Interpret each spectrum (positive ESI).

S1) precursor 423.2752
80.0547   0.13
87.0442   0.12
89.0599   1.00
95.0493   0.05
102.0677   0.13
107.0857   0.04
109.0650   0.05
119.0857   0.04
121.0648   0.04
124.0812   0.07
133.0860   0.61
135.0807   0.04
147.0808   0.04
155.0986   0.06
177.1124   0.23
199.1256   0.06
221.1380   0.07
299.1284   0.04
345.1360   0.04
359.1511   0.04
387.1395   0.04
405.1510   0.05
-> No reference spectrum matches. Ranked ion formulas (unconfirmed): C24H39O6+ (score 0.15, explains 66%). Low-mass fragments fit 133.0860 C6H13O3+, 89.0599 C4H9O2+, 87.0442 C4H7O2+. Retention 5.2 min.

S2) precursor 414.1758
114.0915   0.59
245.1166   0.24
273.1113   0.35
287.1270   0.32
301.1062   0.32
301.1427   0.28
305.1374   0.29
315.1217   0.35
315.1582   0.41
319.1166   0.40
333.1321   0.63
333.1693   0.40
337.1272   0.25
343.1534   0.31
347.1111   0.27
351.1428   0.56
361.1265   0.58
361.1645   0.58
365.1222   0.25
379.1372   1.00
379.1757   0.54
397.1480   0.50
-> Ion formula C19H28NO9+; adduct and structure open. Retention 5.3 min.

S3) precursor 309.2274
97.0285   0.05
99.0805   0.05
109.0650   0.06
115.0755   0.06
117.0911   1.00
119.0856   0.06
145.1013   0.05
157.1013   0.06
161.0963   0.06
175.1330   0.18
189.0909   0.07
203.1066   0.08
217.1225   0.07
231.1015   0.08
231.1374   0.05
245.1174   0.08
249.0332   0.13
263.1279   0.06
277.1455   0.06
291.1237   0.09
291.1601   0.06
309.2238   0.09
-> Tentatively PPG (5), CC(O)COC(C)COC(C)COC(C)COC(C)CO or a related isomer (C15H32O6, [M+H]+). Retention 5.5 min.
Peaks:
  97.0285 = C5H5O2+
  99.0805 = C6H11O+
  109.0650 = C7H9O+
  115.0755 = C6H11O2+
  117.0911 = C6H13O2+
  119.0856 = C9H11+
  145.1013 = C11H13+
  157.1013 = C12H13+
  161.0963 = C11H13O+
  175.1330 = C9H19O3+
  309.2238 = precursor

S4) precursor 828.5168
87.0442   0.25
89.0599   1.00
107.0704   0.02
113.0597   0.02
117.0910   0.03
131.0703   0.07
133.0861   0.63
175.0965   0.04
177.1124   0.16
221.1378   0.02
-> Likely OCCOCCOCCOCCOCCOCCOCCOCCOCCOCCOCCOCCOCCOCCOCCOCCOCCOCCO (C36H74O19, [M+NH4]+). Retention 5.2 min.
Peaks:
  87.0442 = C4H7O2+
  89.0599 = C4H9O2+ from *CCOCCO
  131.0703 = C6H11O3+
  133.0861 = C6H13O3+ from *CCOCCOCCO
  177.1124 = C8H17O4+ from *CCOCCOCCOCCO
Possible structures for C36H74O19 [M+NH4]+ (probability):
  OCCOCCOCCOCCOCCOCCOCCOCCOCCOCCOCCOCCOCCOCCOCCOCCOCCOCCO: 0.70
  something else: 0.30

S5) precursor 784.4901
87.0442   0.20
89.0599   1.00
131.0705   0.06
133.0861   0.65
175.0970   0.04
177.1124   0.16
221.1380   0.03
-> Likely HO-PEG17-OH, OCCOCCOCCOCCOCCOCCOCCOCCOCCOCCOCCOCCOCCOCCOCCOCCOCCO (C34H70O18, [M+NH4]+). Likely class: Organooxygen compounds. Retention 5.2 min.
Peaks:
  87.0442 = C4H7O2+
  89.0599 = C4H9O2+ from *CCOCCO
  131.0705 = C6H11O3+
  133.0861 = C6H13O3+ from *CCOCCOCCO
  177.1124 = C8H17O4+ from *CCOCCOCCOCCO
Possible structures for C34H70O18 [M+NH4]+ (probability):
  HO-PEG17-OH, OCCOCCOCCOCCOCCOCCOCCOCCOCCOCCOCCOCCOCCOCCOCCOCCOCCO: 0.87
  something else: 0.13

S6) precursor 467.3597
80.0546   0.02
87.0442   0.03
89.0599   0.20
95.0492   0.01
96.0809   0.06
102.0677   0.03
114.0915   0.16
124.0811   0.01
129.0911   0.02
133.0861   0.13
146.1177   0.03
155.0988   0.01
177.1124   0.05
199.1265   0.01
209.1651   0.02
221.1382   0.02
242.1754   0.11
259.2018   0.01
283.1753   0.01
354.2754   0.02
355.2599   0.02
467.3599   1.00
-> Best ion formula, uncertain: C25H47N4O4+. Retention 5.4 min.
Peaks:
  87.0442 = C4H7O2+
  95.0492 = C6H7O+
  96.0809 = C6H10N+
  114.0915 = C6H12NO+
  129.0911 = C7H13O2+
  146.1177 = C7H16NO2+
  209.1651 = C12H21N2O+
  242.1754 = C13H24NO3+
  259.2018 = C13H27N2O3+
  354.2754 = C19H36N3O3+
  355.2599 = C19H35N2O4+
  467.3599 = precursor

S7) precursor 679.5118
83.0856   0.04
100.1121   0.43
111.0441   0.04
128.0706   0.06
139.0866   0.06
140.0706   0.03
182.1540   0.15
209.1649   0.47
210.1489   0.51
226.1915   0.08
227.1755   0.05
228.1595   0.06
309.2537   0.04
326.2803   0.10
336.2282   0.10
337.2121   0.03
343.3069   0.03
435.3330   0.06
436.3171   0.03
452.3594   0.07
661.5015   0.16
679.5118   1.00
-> Tentatively O=C1CCCCC(=O)NCCCCCCNC(=O)CCCCC(=O)NCCCCCCNC(=O)CCCCC(=O)NCCCCCCN1 or a related isomer (C36H66N6O6, [M+H]+). Likely class: Lactams. Retention 5.4 min.
Peaks:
  83.0856 = C6H11+
  100.1121 = C6H14N+
  111.0441 = C6H7O2+
  128.0706 = C6H10NO2+
  139.0866 = C7H11N2O+
  140.0706 = C7H10NO2+
  182.1540 = C11H20NO+
  209.1649 = C12H21N2O+
  210.1489 = C12H20NO2+
  226.1915 = C12H24N3O+
  227.1755 = C12H23N2O2+
  228.1595 = C12H22NO3+
  309.2537 = C18H33N2O2+
  326.2803 = C18H36N3O2+
  336.2282 = C18H30N3O3+
  337.2121 = C18H29N2O4+
  343.3069 = C18H39N4O2+
  435.3330 = C24H43N4O3+
  436.3171 = C24H42N3O4+
  452.3594 = C24H46N5O3+
  661.5015 = C36H65N6O5+ loss of H2O
  679.5118 = precursor
Possible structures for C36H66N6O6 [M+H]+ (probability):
  O=C1CCCCC(=O)NCCCCCCNC(=O)CCCCC(=O)NCCCCCCNC(=O)CCCCC(=O)NCCCCCCN1: 0.35
  something else: 0.65

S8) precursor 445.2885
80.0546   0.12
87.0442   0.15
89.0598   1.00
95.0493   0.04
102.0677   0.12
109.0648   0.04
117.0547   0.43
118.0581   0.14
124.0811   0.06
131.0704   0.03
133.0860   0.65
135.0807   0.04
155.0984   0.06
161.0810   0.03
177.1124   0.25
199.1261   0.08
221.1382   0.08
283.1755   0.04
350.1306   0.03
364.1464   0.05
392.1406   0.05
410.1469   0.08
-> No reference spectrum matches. No confident formula. Low-mass fragments fit 133.0860 C6H13O3+, 117.0547 C5H9O3+, 89.0598 C4H9O2+, 87.0442 C4H7O2+. Retention 5.3 min.

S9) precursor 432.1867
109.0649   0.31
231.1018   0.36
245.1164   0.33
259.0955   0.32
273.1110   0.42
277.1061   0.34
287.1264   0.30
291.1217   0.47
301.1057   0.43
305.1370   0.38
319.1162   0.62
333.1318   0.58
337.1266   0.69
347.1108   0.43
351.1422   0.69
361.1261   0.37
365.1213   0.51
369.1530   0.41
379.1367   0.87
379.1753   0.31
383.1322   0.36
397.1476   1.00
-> Ion formula C19H30NO10+; adduct and structure open. Another ion of the same compound would help confirm this. Retention 5.2 min.

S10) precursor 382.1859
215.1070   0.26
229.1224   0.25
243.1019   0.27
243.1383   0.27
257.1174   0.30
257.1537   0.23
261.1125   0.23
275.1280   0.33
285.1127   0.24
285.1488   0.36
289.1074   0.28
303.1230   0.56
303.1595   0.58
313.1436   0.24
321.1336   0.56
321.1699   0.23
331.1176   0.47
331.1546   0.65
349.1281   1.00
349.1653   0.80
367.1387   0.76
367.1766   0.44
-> Best ion formula, uncertain: C19H28NO7+. Retention 5.3 min.
Peaks:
  215.1070 = C14H15O2+
  229.1224 = C15H17O2+
  243.1383 = C16H19O2+
  257.1174 = C16H17O3+
  257.1537 = C17H21O2+
  261.1125 = C15H17O4+
  275.1280 = C16H19O4+
  285.1127 = C17H17O4+ loss of C2H11NO3
  285.1488 = C18H21O3+ loss of CH7NO4
  289.1074 = C16H17O5+ loss of C3H11NO2
  303.1230 = C17H19O5+ loss of C2H9NO2
  303.1595 = C18H23O4+ loss of CH5NO3
  321.1336 = C17H21O6+ loss of C2H7NO
  321.1699 = C18H25O5+ loss of CH3NO2

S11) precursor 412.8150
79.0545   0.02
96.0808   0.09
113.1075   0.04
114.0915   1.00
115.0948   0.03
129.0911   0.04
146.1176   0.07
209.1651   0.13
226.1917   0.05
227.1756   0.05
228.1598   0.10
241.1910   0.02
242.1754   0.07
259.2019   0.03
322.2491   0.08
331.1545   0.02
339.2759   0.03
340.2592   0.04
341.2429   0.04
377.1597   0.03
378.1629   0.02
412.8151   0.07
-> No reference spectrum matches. No confident formula. Low-mass fragments fit 146.1176 C7H16NO2+, 114.0915 C6H12NO+, 96.0808 C6H10N+. Retention 5.5 min.

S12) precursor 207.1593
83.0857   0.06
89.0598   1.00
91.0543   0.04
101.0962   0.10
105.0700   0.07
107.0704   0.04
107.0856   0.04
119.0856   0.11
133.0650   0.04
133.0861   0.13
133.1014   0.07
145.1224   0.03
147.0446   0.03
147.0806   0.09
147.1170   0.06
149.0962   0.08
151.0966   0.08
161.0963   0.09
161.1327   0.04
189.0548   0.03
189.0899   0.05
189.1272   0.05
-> Tentatively Triethylene glycol monobutyl ether, CCCCOCCOCCOCCO or a related isomer (C10H22O4, [M+H]+). Retention 5.5 min.
Peaks:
  83.0857 = C6H11+
  89.0598 = C4H9O2+
  101.0962 = C6H13O+
  105.0700 = C8H9+
  107.0856 = C8H11+
  119.0856 = C9H11+ loss of CH12O4
  133.0861 = C6H13O3+ loss of C4H10O
  151.0966 = C6H15O4+ loss of C4H8

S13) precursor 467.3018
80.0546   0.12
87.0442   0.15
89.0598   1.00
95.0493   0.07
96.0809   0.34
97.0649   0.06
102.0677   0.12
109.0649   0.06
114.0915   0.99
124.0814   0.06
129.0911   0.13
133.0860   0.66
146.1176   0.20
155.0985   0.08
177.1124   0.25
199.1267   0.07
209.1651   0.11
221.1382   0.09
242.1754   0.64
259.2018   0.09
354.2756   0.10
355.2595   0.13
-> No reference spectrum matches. No confident formula. Low-mass fragments fit 146.1176 C7H16NO2+, 133.0860 C6H13O3+, 129.0911 C7H13O2+, 114.0915 C6H12NO+, 109.0649 C7H9O+, 97.0649 C6H9O+, 96.0809 C6H10N+, 95.0493 C6H7O+, 89.0598 C4H9O2+, 87.0442 C4H7O2+. Retention 5.4 min.

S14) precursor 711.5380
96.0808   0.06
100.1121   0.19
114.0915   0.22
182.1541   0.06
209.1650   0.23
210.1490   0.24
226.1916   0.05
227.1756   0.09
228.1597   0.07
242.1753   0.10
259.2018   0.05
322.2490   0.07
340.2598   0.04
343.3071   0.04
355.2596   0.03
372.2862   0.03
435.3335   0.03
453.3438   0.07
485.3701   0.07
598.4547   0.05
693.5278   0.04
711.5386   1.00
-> Likely formula C37H70N6O7 ([M+H]+, ion C37H71N6O7+). Retention 5.2 min.
Peaks:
  96.0808 = C6H10N+
  100.1121 = C6H14N+
  114.0915 = C6H12NO+
  182.1541 = C11H20NO+
  209.1650 = C12H21N2O+
  210.1490 = C12H20NO2+
  226.1916 = C12H24N3O+
  227.1756 = C12H23N2O2+
  228.1597 = C12H22NO3+
  242.1753 = C13H24NO3+
  259.2018 = C13H27N2O3+
  322.2490 = C18H32N3O2+
  340.2598 = C18H34N3O3+
  343.3071 = C18H39N4O2+
  372.2862 = C19H38N3O4+
  453.3438 = C24H45N4O4+
  485.3701 = C25H49N4O5+
  598.4547 = C31H60N5O6+
  693.5278 = C37H69N6O6+ loss of H2O
  711.5386 = precursor

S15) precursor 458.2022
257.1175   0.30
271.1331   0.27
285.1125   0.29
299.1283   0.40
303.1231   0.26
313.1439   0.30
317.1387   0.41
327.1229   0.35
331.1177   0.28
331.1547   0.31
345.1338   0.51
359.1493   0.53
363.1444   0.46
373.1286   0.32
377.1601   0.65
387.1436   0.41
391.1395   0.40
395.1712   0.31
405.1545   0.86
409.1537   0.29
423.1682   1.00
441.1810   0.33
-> Ion formula C21H32NO10+; adduct and structure open. Retention 5.2 min.
Peaks:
  299.1283 = C18H19O4+
  313.1439 = C19H21O4+
  317.1387 = C18H21O5+
  327.1229 = C19H19O5+
  331.1177 = C18H19O6+
  331.1547 = C19H23O5+
  345.1338 = C19H21O6+
  359.1493 = C20H23O6+ loss of CH9NO4
  363.1444 = C19H23O7+ loss of C2H9NO3
  373.1286 = C20H21O7+ loss of CH11NO3
  377.1601 = C20H25O7+ loss of CH7NO3
  387.1436 = C21H23O7+ loss of H9NO3
  391.1395 = C20H23O8+ loss of CH9NO2
  395.1712 = C20H27O8+ loss of CH5NO2
  405.1545 = C21H25O8+ loss of 2 H2O + NH3

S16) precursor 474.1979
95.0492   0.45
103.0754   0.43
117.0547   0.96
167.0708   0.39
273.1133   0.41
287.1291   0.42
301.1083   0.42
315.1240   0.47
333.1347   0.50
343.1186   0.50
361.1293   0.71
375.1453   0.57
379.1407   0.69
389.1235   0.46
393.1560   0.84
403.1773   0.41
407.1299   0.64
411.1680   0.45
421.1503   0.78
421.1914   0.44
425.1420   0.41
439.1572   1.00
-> Likely formula C21H28O11 ([M+NH4]+, ion C21H32NO11+). Retention 5.3 min.
Peaks:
  95.0492 = C6H7O+
  103.0754 = C5H11O2+
  117.0547 = C5H9O3+
  167.0708 = C9H11O3+
  315.1240 = C18H19O5+
  333.1347 = C18H21O6+
  343.1186 = C19H19O6+
  361.1293 = C19H21O7+
  375.1453 = C20H23O7+ loss of CH9NO4
  389.1235 = C20H21O8+ loss of CH11NO3
  393.1560 = C20H25O8+ loss of CH7NO3
  421.1503 = C21H25O9+ loss of 2 H2O + NH3

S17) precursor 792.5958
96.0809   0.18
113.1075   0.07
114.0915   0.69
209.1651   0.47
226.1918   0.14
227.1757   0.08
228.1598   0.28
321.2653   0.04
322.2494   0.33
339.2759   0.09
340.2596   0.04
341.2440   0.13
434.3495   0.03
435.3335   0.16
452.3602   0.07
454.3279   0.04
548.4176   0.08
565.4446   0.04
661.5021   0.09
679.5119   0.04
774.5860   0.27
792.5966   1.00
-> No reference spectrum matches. No confident formula. Losses from the precursor: H2O to 774.5860. Low-mass fragments fit 114.0915 C6H12NO+, 113.1075 C6H13N2+, 96.0809 C6H10N+. Retention 5.4 min.

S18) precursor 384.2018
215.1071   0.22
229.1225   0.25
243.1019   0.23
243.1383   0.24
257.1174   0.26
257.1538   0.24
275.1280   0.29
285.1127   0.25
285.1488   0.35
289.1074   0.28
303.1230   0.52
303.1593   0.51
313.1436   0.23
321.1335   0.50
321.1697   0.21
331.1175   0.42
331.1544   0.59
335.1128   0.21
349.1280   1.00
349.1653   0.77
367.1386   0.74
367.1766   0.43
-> Likely formula C19H26O7 ([M+NH4]+, ion C19H30NO7+). Retention 5.3 min.
Peaks:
  243.1383 = C16H19O2+
  257.1174 = C16H17O3+
  257.1538 = C17H21O2+
  275.1280 = C16H19O4+
  285.1127 = C17H17O4+ loss of C2H13NO3
  285.1488 = C18H21O3+ loss of CH9NO4
  289.1074 = C16H17O5+ loss of C3H13NO2
  303.1230 = C17H19O5+ loss of C2H11NO2
  303.1593 = C18H23O4+ loss of CH7NO3
  313.1436 = C19H21O4+ loss of H9NO3
  321.1335 = C17H21O6+ loss of C2H9NO
  321.1697 = C18H25O5+ loss of CH5NO2
  331.1544 = C19H23O5+ loss of 2 H2O + NH3
  349.1653 = C19H25O6+ loss of H2O + NH3
  367.1766 = C19H27O7+ loss of NH3

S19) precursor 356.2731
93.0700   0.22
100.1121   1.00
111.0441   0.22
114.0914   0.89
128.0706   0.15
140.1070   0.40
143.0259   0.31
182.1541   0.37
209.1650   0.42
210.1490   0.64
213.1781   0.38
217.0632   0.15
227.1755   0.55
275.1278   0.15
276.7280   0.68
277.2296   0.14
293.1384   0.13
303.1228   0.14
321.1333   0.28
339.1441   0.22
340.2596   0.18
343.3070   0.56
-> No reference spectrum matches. No confident formula. Low-mass fragments fit 140.1070 C8H14NO+, 128.0706 C6H10NO2+, 114.0914 C6H12NO+, 111.0441 C6H7O2+, 100.1121 C6H14N+, 93.0700 C7H9+. Retention 5.2 min.

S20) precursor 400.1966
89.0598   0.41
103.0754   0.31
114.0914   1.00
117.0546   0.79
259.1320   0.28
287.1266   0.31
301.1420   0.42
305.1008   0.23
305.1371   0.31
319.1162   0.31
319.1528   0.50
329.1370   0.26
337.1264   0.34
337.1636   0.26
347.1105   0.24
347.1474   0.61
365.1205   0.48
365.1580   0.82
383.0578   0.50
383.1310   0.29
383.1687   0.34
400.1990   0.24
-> Ion formula C19H30NO8+; adduct and structure open. A better scan would help confirm this. Retention 5.3 min.

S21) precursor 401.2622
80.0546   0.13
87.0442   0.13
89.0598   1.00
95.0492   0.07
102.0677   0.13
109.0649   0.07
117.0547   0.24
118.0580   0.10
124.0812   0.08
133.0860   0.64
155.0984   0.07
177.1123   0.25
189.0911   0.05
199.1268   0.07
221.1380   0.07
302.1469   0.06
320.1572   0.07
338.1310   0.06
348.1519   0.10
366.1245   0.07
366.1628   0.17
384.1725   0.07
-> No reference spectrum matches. No confident formula. Low-mass fragments fit 133.0860 C6H13O3+, 117.0547 C5H9O3+, 109.0649 C7H9O+, 95.0492 C6H7O+, 89.0598 C4H9O2+, 87.0442 C4H7O2+. Retention 5.1 min.

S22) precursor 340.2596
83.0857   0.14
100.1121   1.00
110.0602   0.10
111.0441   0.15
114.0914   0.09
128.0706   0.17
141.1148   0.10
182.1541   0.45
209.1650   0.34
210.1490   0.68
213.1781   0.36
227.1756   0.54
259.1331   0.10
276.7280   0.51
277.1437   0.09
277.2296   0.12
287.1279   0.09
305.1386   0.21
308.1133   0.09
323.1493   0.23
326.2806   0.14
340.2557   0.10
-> Best ion formula, uncertain: C18H34N3O3+. Retention 5.4 min.
Peaks:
  83.0857 = C6H11+
  100.1121 = C6H14N+
  110.0602 = C6H8NO+
  111.0441 = C6H7O2+
  114.0914 = C6H12NO+
  128.0706 = C6H10NO2+
  182.1541 = C11H20NO+
  209.1650 = C12H21N2O+
  210.1490 = C12H20NO2+
  227.1756 = C12H23N2O2+

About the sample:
Source given for the study: environmental samples
Instrument: Q Exactive
Study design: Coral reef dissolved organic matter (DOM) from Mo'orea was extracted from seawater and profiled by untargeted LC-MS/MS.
Setting: coral reef, Mo'orea
Material: seawater DOM (PPL extract)
Method: Q Exactive LC-MS/MS, PPL extract
Data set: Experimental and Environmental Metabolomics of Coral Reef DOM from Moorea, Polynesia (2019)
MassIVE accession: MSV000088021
